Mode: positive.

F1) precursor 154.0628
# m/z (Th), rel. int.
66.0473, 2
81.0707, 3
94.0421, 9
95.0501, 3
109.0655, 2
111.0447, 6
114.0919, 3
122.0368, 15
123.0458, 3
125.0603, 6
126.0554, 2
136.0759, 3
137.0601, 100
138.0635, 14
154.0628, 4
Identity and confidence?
Neutral losses: CH4O to 122.0368. Low-mass fragments fit 125.0603 C7H9O2+, 111.0447 C6H7O2+. Retention 288 s.

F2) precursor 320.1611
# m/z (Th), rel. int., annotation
56.0501, 8, C3H6N+
58.0661, 13, C3H8N+
84.0452, 14, C4H6NO+
85.0292, 11, C4H5O2+
95.0612, 10, C5H7N2+
102.0558, 10, C4H8NO2+
107.0498, 100, C7H7O+
113.0715, 40, C5H9N2O+
121.0654, 10, C8H9O+
127.0397, 11, C6H7O3+
130.0654, 11, C9H8N+
144.0803, 8, 
148.0599, 14, 
158.1181, 65, C8H16NO2+
159.0910, 9, 
167.0711, 10, C9H11O3+
171.0919, 10, C11H11N2+
214.1191, 28, C9H16N3O3+
235.1082, 19, C12H15N2O3+
285.1235, 14, 
303.1345, 63, 
320.1621, 61, precursor
Annotation?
Tentative composition C16H22N3O4+. This spectrum alone may not be enough to confirm it. Confidence 0.69. Retention 288 s.
Structure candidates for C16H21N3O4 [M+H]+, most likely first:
- Gly-Phe-Pro, NCC(=O)NC(Cc1ccccc1)C(=O)N1CCCC1C(=O)O, p=0.07
- Gly-Pro-Phe, NCC(=O)N1CCCC1C(=O)NC(Cc1ccccc1)C(=O)O, p=0.03
- none of these, p=0.90

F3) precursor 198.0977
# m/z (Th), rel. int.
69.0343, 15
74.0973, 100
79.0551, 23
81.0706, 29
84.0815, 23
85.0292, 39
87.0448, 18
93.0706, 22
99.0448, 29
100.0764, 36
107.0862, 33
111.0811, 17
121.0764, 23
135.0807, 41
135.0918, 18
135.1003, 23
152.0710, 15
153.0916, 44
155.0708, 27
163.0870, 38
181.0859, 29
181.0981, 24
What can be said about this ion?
Tentative composition C6H16NO6+. Retention 288 s.

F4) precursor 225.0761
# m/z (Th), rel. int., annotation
83.0499, 21, C5H7O+
91.0550, 20, C7H7+
95.0498, 17, C6H7O+
107.0498, 29, C7H7O+
121.0653, 50, C8H9O+
125.0603, 55, C7H9O2+
136.0761, 17, 
137.0603, 19, C8H9O2+
137.0795, 18, 
138.0916, 38, 
151.0758, 26, C9H11O2+
163.1121, 100, 
165.0551, 23, C9H9O3+
166.0596, 17, 
167.0709, 42, C9H11O3+
179.0899, 32, 
180.0659, 27, 
180.1030, 17, 
184.0974, 30, 
193.0500, 51, C10H9O4+
208.0606, 29, 
208.0966, 24, 
Which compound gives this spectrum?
C11H13O5+; most likely C11H12O5 as [M+H]+. No structure assigned. Confidence 0.79. Retention 288 s.

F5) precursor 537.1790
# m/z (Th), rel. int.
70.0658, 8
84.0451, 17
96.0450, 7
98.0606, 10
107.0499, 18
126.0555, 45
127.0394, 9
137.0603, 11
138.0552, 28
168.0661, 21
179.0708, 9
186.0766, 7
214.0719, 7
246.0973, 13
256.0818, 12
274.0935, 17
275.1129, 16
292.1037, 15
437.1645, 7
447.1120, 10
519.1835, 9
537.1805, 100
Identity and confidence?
Low-mass fragments fit 168.0661 C8H10NO3+, 127.0394 C6H7O3+, 126.0555 C6H8NO2+, 107.0499 C7H7O+, 98.0606 C5H8NO+, 96.0450 C5H6NO+, 84.0451 C4H6NO+, 70.0658 C4H8N+. Retention 288 s.

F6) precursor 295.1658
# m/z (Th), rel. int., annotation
70.0660, 8, C4H8N+
81.0341, 7, C5H5O+
84.0814, 7, C5H10N+
88.0764, 15, C4H10NO+
96.0813, 10, C6H10N+
107.0498, 10, C7H7O+
114.0916, 10, C6H12NO+
117.0916, 7, C6H13O2+
120.0813, 12, C8H10N+
137.0601, 100, C8H9O2+
142.0869, 8, C7H12NO2+
150.0912, 9, C9H12NO+
160.0973, 54, C7H14NO3+
164.0936, 56, C6H14NO4+
166.0867, 8, C9H12NO2+
178.0729, 19, 
184.0199, 20, 
190.1227, 12, C12H16NO+
236.0930, 9, C12H14NO4+
240.0819, 7, 
278.1032, 18, 
295.1659, 31, precursor
Best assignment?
Tentative composition C15H23N2O4+. Confidence 0.60. Retention 289 s.

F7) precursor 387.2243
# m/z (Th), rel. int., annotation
70.0663, 2, 
71.0611, 3, 
72.0815, 5, C4H10N+
85.0296, 2, 
100.0764, 3, 
107.0495, 3, 
154.0867, 38, C8H12NO2+
155.0901, 4, 
171.1133, 10, C8H15N2O2+
172.0747, 3, 
172.0972, 27, C8H14NO3+
173.1010, 2, 
225.1238, 3, 
242.1504, 7, C11H20N3O3+
243.1336, 6, 
256.0836, 100, C11H14NO6+
271.1412, 3, 
359.2290, 6, 
369.2148, 7, C17H29N4O5+
370.2032, 3, 
387.2229, 17, precursor
Identity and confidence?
C17H31N4O6+; most likely C17H30N4O6 as [M+H]+. No structure assigned. A better scan would help confirm this. Confidence 0.75. Retention 289 s.

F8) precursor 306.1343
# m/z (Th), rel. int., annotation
69.0342, 20, C4H5O+
70.0657, 16, C4H8N+
71.0864, 49, C5H11+
73.0657, 60, C4H9O+
81.0341, 16, C5H5O+
85.0293, 33, C4H5O2+
97.0290, 18, C5H5O2+
107.0496, 21, C7H7O+
127.0396, 34, C6H7O3+
131.0708, 100, C6H11O3+
132.0817, 12, C9H10N+
137.0603, 9, C8H9O2+
146.0605, 22, C9H8NO+
149.0238, 36, C8H5O3+
180.1024, 15, C10H14NO2+
188.0709, 46, C11H10NO2+
191.0457, 19, 
204.0664, 8, C11H10NO3+
219.1751, 57, 
229.0981, 8, 
289.1193, 20, 
306.1352, 96, precursor
What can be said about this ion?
Tentative composition C16H20NO5+. Confidence 0.77. Retention 290 s.

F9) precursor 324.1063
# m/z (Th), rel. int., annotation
61.0292, 2, 
69.0343, 5, C4H5O+
70.0661, 4, C4H8N+
85.0292, 19, C4H5O2+
86.0972, 29, C5H12N+
91.0396, 2, 
97.0291, 4, C5H5O2+
99.0443, 2, 
107.0498, 24, C7H7O+
116.0712, 2, C5H10NO2+
121.0649, 2, 
127.0395, 8, C6H7O3+
145.0501, 8, C6H9O4+
162.0554, 57, C9H8NO2+
163.0600, 19, 
209.0920, 2, 
219.1345, 17, 
306.1366, 2, 
324.1063, 100, precursor
What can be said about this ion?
C13H19NNaO7+; most likely C13H19NO7 as [M+Na]+. No structure assigned. This ion alone may not settle the call. Confidence 0.80. Retention 290 s.

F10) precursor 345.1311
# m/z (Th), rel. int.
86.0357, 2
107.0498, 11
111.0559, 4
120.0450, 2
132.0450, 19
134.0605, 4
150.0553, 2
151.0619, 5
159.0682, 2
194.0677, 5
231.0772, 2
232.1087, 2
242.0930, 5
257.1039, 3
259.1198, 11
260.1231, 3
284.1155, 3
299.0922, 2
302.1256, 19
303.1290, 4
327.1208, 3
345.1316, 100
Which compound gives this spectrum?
Tentative formulas, best first: C15H25N2O3S2+ (score 0.32, explains 73%); C15H17N6O4+ (score 0.20, explains 75%). Neutral losses: H2O to 327.1208, HNCO to 302.1256. Low-mass fragments fit 151.0619 C6H7N4O+, 150.0553 C8H8NO2+, 111.0559 C5H7N2O+, 107.0498 C7H7O+. Retention 291 s.

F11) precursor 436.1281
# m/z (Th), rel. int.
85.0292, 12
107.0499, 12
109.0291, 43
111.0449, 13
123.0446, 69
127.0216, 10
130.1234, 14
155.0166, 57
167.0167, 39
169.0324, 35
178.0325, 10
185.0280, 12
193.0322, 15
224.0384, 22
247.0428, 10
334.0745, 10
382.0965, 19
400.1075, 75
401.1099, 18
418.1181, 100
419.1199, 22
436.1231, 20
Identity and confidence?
Likely iron adduct ion: FeC16H30NO9+. Confidence 0.51. Retention 291 s.

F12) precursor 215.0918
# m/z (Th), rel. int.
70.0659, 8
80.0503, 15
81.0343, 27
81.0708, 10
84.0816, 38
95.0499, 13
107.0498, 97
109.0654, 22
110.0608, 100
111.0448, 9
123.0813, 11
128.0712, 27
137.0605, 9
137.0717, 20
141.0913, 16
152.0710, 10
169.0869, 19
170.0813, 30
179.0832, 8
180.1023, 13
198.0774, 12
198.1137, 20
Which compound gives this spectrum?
Neutral losses: CH2O2 to 169.0869, C2H2O3 to 141.0913. Low-mass fragments fit 169.0869 C9H13O3+, 152.0710 C8H10NO2+, 141.0913 C8H13O2+, 137.0717 C7H9N2O+, 137.0605 C8H9O2+, 123.0813 C8H11O+, 111.0448 C6H7O2+, 110.0608 C6H8NO+, 109.0654 C7H9O+, 107.0498 C7H7O+, 95.0499 C6H7O+, 84.0816 C5H10N+, 81.0708 C6H9+, 81.0343 C5H5O+, 80.0503 C5H6N+, 70.0659 C4H8N+. Retention 292 s.

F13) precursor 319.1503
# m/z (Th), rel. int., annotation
69.0343, 6, C4H5O+
70.0658, 10, C4H8N+
71.0498, 7, C4H7O+
81.0342, 4, 
84.0816, 3, 
85.0294, 14, C4H5O2+
86.0610, 12, C4H8NO+
86.0972, 15, C5H12N+
87.0447, 9, C4H7O2+
87.0685, 7, 
88.0763, 8, C4H10NO+
97.0291, 4, C5H5O2+
98.0972, 9, C6H12N+
107.0498, 18, C7H7O+
140.0710, 4, 
140.1071, 8, C8H14NO+
158.1181, 100, C8H16NO2+
159.0768, 4, 
274.1068, 3, 
301.1179, 7, 
301.1499, 4, 
302.1615, 4, 
Annotation?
Tentative composition C13H23N2O7+. Confidence 0.77. Retention 292 s.

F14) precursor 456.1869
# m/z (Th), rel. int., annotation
69.0344, 11, C4H5O+
69.0707, 17, C5H9+
70.0658, 6, C4H8N+
81.0341, 7, C5H5O+
82.0658, 14, C5H8N+
85.0292, 45, C4H5O2+
97.0292, 17, C5H5O2+
97.0655, 37, C6H9O+
99.0810, 17, C6H11O+
109.0291, 8, C6H5O2+
110.0719, 15, 
115.0759, 100, C6H11O2+
127.0395, 19, C6H7O3+
128.0711, 66, C6H10NO2+
145.0500, 15, C6H9O4+
259.1186, 7, C12H19O6+
277.1292, 52, C12H21O7+
278.1330, 7, 
332.1347, 19, 
412.2030, 6, 
438.1779, 6, C21H28NO9+
456.1929, 22, precursor
What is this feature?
Tentative composition C21H30NO10+. This ion alone may not settle the call. Confidence 0.60. Retention 292 s.

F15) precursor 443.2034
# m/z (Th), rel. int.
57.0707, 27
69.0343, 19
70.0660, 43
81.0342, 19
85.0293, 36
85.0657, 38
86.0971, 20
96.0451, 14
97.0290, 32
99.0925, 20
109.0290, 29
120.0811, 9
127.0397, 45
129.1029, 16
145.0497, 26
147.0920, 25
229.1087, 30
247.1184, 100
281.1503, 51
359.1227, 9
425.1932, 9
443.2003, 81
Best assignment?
Tentative formulas, best first: C20H31N2O9+ (score 0.85, explains 84%). The first would be C20H30N2O9 as [M+H]+. If C20H31N2O9+: main product ions: 425.1932 C20H29N2O8+, 281.1503 C14H21N2O4+, 247.1184 C11H19O6+, 229.1087 C11H17O5+, 147.0920 C9H11N2+, 145.0497 C6H9O4+, 129.1029 C6H13N2O+, 127.0397 C6H7O3+, 120.0811 C8H10N+, 109.0290 C6H5O2+, 99.0925 C5H11N2+, 97.0290 C5H5O2+, 96.0451 C5H6NO+, 86.0971 C5H12N+, 85.0657 C5H9O+, 85.0293 C4H5O2+, 81.0342 C5H5O+, 70.0660 C4H8N+, 69.0343 C4H5O+, 57.0707 C4H9+. Neutral losses: C6H10O5 to 281.1503. Retention 292 s.

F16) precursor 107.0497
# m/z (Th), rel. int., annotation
53.0395, 4, C4H5+
55.0187, 1, C3H3O+
68.0139, 1, 
79.0550, 6, C6H7+
80.0503, 15, 
81.0343, 3, C5H5O+
91.0550, 1, 
95.0498, 2, 
107.0498, 100, precursor
Identity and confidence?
The ion is C7H7O+. Confidence 0.98. Retention 293 s.

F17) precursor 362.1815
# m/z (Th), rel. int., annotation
69.0342, 18, C4H5O+
70.0659, 63, 
72.0815, 26, 
84.0450, 51, 
84.0815, 24, 
85.0291, 40, C4H5O2+
86.0971, 16, 
107.0496, 54, C7H7O+
122.0608, 83, 
126.0554, 15, 
137.0598, 78, C8H9O2+
138.0548, 23, 
152.0583, 50, 
152.0703, 23, 
165.0907, 18, 
166.0504, 48, C8H8NO3+
167.0713, 26, C9H11O3+
194.0692, 52, 
216.1143, 100, 
299.1032, 17, 
315.1345, 61, 
345.1340, 61, 
Annotation?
Tentative composition C16H28NO8+. A better scan would help confirm this. Confidence 0.88. Retention 293 s.

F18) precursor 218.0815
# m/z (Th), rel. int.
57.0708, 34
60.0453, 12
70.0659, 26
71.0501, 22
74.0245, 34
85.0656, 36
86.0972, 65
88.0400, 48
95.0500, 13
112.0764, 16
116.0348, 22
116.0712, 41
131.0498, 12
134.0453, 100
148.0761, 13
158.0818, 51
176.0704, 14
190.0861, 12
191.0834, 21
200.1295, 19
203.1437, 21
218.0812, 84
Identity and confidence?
Tentative composition C12H12NO3+. A better scan would help confirm this. Retention 293 s.

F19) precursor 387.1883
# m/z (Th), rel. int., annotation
56.0504, 7, C3H6N+
70.0660, 11, C4H8N+
73.0769, 10, C3H9N2+
85.0292, 5, C4H5O2+
100.0764, 30, C5H10NO+
107.0498, 5, C7H7O+
116.0713, 7, C5H10NO2+
117.1029, 7, C5H13N2O+
150.0776, 6, C5H12NO4+
177.0663, 15, C9H9N2O2+
178.0504, 37, C9H8NO3+
193.0613, 38, C9H9N2O3+
195.0770, 20, C9H11N2O3+
211.0719, 14, C9H11N2O4+
213.0874, 6, C9H13N2O4+
237.0873, 19, C11H13N2O4+
256.0841, 5, 
294.1449, 5, 
309.1565, 7, C14H21N4O4+
327.1678, 17, C14H23N4O5+
345.1780, 19, C14H25N4O6+
387.1890, 100, precursor
What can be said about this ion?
C16H27N4O7+; most likely C16H26N4O7 as [M+H]+. No structure assigned. Confidence 0.77. Retention 294 s.

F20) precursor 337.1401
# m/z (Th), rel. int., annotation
70.0656, 3, 
107.0494, 3, 
136.0760, 6, C8H10NO+
141.0909, 3, 
146.0609, 4, C9H8NO+
164.0712, 15, C9H10NO2+
187.0763, 7, C12H11O2+
188.0709, 5, C11H10NO2+
215.0709, 47, C13H11O3+
216.0746, 7, 
225.0557, 3, 
229.0862, 9, 
246.1130, 20, C14H16NO3+
247.1171, 4, 
257.0807, 5, 
274.1081, 100, C15H16NO4+
275.1117, 24, 
301.1189, 9, 
319.1295, 47, 
319.1556, 3, 
320.1330, 9, 
337.1404, 94, precursor
Annotation?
Tentative composition C16H21N2O6+. Confidence 0.66. Retention 294 s.

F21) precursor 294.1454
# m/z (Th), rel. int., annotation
69.0342, 8, C4H5O+
83.0612, 67, C4H7N2+
84.0452, 69, C4H6NO+
85.0292, 10, C4H5O2+
86.0972, 79, C5H12N+
101.0716, 14, C4H9N2O+
107.0498, 70, C7H7O+
120.0813, 100, C8H10N+
121.0849, 10, 
127.0395, 8, C6H7O3+
130.0502, 8, C5H8NO3+
137.0237, 25, C7H5O3+
159.0768, 26, C6H11N2O3+
166.0868, 44, C9H12NO2+
186.0922, 8, C12H12NO+
189.1240, 56, C8H17N2O3+
230.1294, 8, C13H16N3O+
231.1135, 27, C13H15N2O2+
236.0924, 12, C12H14NO4+
276.1352, 77, C14H18N3O3+
277.1158, 42, 
278.1000, 26, 
Which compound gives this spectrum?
[M+H]+ of C14H19N3O4; a weak lead is Gln-Phe, NC(=O)CCC(N)C(=O)NC(Cc1ccccc1)C(=O)O or something close to it. Class: Carboxylic acids and derivatives. Confidence 0.60. Retention 294 s.
Structure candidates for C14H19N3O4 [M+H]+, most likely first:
- Gln-Phe, NC(=O)CCC(N)C(=O)NC(Cc1ccccc1)C(=O)O, p=0.60
- none of these, p=0.40

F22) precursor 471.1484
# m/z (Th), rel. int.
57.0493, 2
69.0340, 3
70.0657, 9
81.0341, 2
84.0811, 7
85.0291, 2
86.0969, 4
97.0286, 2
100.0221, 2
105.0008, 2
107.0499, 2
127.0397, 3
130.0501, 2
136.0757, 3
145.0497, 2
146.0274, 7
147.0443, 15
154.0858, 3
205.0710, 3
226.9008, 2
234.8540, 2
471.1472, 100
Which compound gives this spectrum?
Low-mass fragments fit 127.0397 C6H7O3+, 107.0499 C7H7O+, 97.0286 C5H5O2+, 86.0969 C5H12N+, 85.0291 C4H5O2+, 84.0811 C5H10N+, 81.0341 C5H5O+, 70.0657 C4H8N+, 69.0340 C4H5O+. Retention 295 s.

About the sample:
Organism: Cyrtopodium glutiniferum
MS platform: Q Exactive Plus
Study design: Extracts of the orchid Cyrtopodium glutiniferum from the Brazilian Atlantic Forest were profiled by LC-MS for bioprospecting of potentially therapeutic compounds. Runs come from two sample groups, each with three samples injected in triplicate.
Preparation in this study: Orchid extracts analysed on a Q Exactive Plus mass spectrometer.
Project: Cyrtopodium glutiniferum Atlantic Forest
